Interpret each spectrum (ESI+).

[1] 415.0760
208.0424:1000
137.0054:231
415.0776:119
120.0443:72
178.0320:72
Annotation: Best ion formula, uncertain: C20H19N2O4S2+. tR 5.0 min.
Annotated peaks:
120.0443 C7H6NO+
137.0054 C7H5OS+
178.0320 C9H8NOS+
208.0424 C10H10NO2S+
415.0776 C20H19N2O4S2+ precursor

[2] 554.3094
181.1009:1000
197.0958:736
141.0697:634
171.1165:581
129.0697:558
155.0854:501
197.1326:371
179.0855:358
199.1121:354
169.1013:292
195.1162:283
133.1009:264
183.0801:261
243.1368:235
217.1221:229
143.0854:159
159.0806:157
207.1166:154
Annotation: C32H44NO7+; most likely C32H40O7 as [M+NH4]+. No structure assigned. tR 5.0 min.
Annotated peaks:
129.0697 C10H9+
133.1009 C10H13+
141.0697 C11H9+
143.0854 C11H11+
155.0854 C12H11+
159.0806 C11H11O+
169.1013 C13H13+
171.1165 C13H15+
179.0855 C14H11+
181.1009 C14H13+
183.0801 C13H11O+
195.1162 C15H15+
197.0958 C14H13O+
197.1326 C15H17+
199.1121 C14H15O+
207.1166 C16H15+
217.1221 C14H17O2+
243.1368 C16H19O2+

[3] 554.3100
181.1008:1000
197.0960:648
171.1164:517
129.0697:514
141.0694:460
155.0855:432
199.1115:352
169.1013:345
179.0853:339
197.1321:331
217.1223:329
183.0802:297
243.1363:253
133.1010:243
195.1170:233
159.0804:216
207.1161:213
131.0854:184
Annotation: C32H44NO7+; most likely C32H40O7 as [M+NH4]+. No structure assigned. tR 5.0 min.
Annotated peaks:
129.0697 C10H9+
131.0854 C10H11+
133.1010 C10H13+
141.0694 C11H9+
155.0855 C12H11+
159.0804 C11H11O+
169.1013 C13H13+
171.1164 C13H15+
179.0853 C14H11+
181.1008 C14H13+
183.0802 C13H11O+
195.1170 C15H15+
197.0960 C14H13O+
197.1321 C15H17+
199.1115 C14H15O+
207.1161 C16H15+
217.1223 C14H17O2+

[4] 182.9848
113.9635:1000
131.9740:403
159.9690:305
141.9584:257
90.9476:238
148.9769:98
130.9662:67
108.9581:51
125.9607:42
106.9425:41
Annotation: Reads as iron adduct ion (FeC5H7N2O2+). tR 5.0 min.

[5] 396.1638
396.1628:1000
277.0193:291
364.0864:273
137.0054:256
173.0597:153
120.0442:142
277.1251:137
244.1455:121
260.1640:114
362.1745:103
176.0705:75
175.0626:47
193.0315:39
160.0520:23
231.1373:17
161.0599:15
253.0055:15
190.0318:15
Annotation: C23H26NO3S+; most likely C23H25NO3S as [M+H]+. No structure assigned. tR 5.1 min.
Annotated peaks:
120.0442 C7H6NO+
137.0054 C7H5OS+
161.0599 C10H9O2+
173.0597 C11H9O2+
176.0705 C10H10NO2+
190.0318 C10H8NOS+
193.0315 C10H9O2S+
231.1373 C15H19O2+
244.1455 C16H20O2+•
260.1640 C16H22NO2+
277.1251 C16H21O2S+
362.1745 C23H24NO3+
396.1628 C23H26NO3S+ precursor

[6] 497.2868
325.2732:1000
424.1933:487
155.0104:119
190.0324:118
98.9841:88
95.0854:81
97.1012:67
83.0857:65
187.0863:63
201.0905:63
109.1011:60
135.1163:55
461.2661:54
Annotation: C23H46O9P+; most likely C23H45O9P as [M+H]+. No structure assigned. Class: Glycerophospholipids. tR 5.1 min.
Annotated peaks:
83.0857 C6H11+
95.0854 C7H11+
97.1012 C7H13+
98.9841 H4O4P+
109.1011 C8H13+
135.1163 C10H15+
155.0104 C3H8O5P+
201.0905 C13H13O2+
325.2732 C20H37O3+
461.2661 C23H42O7P+

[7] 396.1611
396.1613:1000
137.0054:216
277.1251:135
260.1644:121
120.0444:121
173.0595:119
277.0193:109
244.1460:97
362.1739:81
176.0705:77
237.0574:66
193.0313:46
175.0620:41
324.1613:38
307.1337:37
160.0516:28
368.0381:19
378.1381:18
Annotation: C23H26NO3S+; most likely C23H25NO3S as [M+H]+. No structure assigned. tR 5.1 min.
Annotated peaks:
120.0444 C7H6NO+
137.0054 C7H5OS+
160.0516 C10H8O2+•
173.0595 C11H9O2+
175.0620 C10H9NO2+•
176.0705 C10H10NO2+
193.0313 C10H9O2S+
237.0574 C12H13O3S+
244.1460 C16H20O2+•
260.1644 C16H22NO2+
277.1251 C16H21O2S+
307.1337 C20H19O3+
362.1739 C23H24NO3+
396.1613 C23H26NO3S+ precursor

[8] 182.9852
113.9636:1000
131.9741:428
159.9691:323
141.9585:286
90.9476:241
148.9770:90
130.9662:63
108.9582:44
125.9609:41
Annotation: Reads as iron adduct ion (FeC5H7N2O2+). tR 5.1 min.

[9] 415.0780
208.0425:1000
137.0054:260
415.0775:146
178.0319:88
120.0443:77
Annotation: Best ion formula, uncertain: C20H19N2O4S2+. tR 5.2 min.
Annotated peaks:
120.0443 C7H6NO+
137.0054 C7H5OS+
178.0319 C9H8NOS+
208.0425 C10H10NO2S+
415.0775 C20H19N2O4S2+ precursor

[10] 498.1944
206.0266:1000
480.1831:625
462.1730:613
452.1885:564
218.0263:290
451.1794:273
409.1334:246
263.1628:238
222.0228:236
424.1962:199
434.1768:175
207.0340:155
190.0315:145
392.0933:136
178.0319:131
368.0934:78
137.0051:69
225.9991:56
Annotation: Precursor loses H2O to 480.1831, 2 H2O to 462.1730, CH2O2 to 452.1885, CH2O2 + H2O to 434.1768. Formula: undetermined. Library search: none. tR 5.2 min.

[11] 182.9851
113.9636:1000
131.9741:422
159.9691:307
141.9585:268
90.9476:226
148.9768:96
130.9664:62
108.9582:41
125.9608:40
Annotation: Likely inorganic or metal-containing ion. tR 5.2 min.

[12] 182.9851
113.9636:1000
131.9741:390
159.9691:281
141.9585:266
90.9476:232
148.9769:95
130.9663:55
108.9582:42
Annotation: Likely inorganic or metal-containing ion. tR 5.3 min.

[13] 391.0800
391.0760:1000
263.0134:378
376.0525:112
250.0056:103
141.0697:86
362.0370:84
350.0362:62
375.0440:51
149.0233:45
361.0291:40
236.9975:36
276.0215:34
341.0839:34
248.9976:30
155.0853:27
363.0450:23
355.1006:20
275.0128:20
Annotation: Low-mass fragments fit 155.0853 C12H11+, 141.0697 C11H9+. Candidate ion formulas, none certain: C14H19N2O9S+, score 0.17. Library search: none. tR 5.3 min.

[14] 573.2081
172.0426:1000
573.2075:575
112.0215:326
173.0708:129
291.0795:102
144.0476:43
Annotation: Candidate ion formulas, none certain: C29H37N2O6S2+, score 0.11. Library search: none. tR 5.4 min.

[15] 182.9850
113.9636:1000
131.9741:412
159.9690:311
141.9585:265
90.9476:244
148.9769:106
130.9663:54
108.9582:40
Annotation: Reads as iron adduct ion (FeC5H7N2O2+). tR 5.4 min.

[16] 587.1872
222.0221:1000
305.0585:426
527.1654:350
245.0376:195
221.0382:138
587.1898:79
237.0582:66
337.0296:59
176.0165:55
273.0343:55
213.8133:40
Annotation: C29H35N2O7S2+; most likely C29H34N2O7S2 as [M+H]+. No structure assigned. A better scan would help confirm this. tR 5.4 min.
Annotated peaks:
176.0165 C9H6NOS+
222.0221 C10H8NO3S+
237.0582 C12H13O3S+
337.0296 C14H13N2O4S2+
527.1654 C27H31N2O5S2+
587.1898 C29H35N2O7S2+ precursor

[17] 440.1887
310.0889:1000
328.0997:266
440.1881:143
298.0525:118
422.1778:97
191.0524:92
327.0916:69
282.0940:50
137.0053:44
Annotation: Best ion formula, uncertain: C25H30NO4S+. tR 5.4 min.
Annotated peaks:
137.0053 C7H5OS+
191.0524 C11H11OS+
282.0940 C17H16NOS+
298.0525 C16H12NO3S+
310.0889 C18H16NO2S+
328.0997 C18H18NO3S+
422.1778 C25H28NO3S+
440.1881 C25H30NO4S+ precursor

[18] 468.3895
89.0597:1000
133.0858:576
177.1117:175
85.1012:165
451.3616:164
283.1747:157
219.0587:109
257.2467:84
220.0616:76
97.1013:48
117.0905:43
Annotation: C24H54NO7+; most likely C24H50O7 as [M+NH4]+. No structure assigned. Class: Organooxygen compounds. tR 5.5 min.
Annotated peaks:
85.1012 C6H13+
97.1013 C7H13+
117.0905 C6H13O2+
257.2467 C16H33O2+
283.1747 C12H27O7+
451.3616 C24H51O7+
Possible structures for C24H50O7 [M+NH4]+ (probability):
Hexaethylene glycol monododecyl ether, CCCCCCCCCCCCOCCOCCOCCOCCOCCOCCO, p=0.38
CCCCCCCCCCC(C)OCCOCCOCCOCCOCCOCCO (in silico), p=0.05
something else, p=0.57

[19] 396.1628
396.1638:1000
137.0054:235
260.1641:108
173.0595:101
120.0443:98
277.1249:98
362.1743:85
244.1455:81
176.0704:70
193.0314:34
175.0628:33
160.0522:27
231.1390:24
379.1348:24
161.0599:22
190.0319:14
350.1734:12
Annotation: C23H26NO3S+; most likely C23H25NO3S as [M+H]+. No structure assigned. tR 5.5 min.
Annotated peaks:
120.0443 C7H6NO+
137.0054 C7H5OS+
160.0522 C10H8O2+•
161.0599 C10H9O2+
173.0595 C11H9O2+
176.0704 C10H10NO2+
190.0319 C10H8NOS+
193.0314 C10H9O2S+
244.1455 C16H20O2+•
260.1641 C16H22NO2+
277.1249 C16H21O2S+
350.1734 C22H24NO3+
362.1743 C23H24NO3+
379.1348 C23H23O3S+
396.1638 C23H26NO3S+ precursor

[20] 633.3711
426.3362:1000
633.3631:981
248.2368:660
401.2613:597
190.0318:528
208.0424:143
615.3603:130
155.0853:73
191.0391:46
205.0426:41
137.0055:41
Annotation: Precursor loses H2O to 615.3603. Low-mass fragments fit 155.0853 C12H11+. Candidate ion formulas, none certain: C38H53N2O4S+, score 0.10. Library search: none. tR 5.5 min.

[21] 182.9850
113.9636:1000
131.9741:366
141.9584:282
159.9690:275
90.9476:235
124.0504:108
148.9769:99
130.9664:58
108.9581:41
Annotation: Likely inorganic or metal-containing ion. tR 5.5 min.

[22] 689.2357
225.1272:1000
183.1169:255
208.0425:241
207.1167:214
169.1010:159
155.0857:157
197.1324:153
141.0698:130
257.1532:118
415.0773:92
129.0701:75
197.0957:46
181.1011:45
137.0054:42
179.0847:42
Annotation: Low-mass fragments fit 169.1010 C13H13+, 155.0857 C12H11+, 141.0698 C11H9+, 129.0701 C10H9+. Candidate ion formulas, none certain: C34H42O13P+, score 0.23. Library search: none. tR 5.6 min.

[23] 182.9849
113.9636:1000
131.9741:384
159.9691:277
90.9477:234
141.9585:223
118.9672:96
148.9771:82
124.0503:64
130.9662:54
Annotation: Likely inorganic or metal-containing ion. tR 5.7 min.

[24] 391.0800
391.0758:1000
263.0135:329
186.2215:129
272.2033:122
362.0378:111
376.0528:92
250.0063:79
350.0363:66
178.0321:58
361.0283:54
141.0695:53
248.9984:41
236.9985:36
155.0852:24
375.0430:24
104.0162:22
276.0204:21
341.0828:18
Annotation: Low-mass fragments fit 155.0852 C12H11+, 141.0695 C11H9+. Formula: undetermined. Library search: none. tR 5.7 min.

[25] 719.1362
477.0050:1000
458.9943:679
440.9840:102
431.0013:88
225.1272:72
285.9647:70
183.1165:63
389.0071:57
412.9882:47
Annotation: Candidate ion formulas, none certain: C22H31N4O23+, score 0.14. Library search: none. tR 5.9 min.

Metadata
Organism: Pseudomonas
MS platform: Q Exactive
Fraction: 11
Project: Fractions Pseudomonas
Keywords: Bioactivity guided fractionation
MassIVE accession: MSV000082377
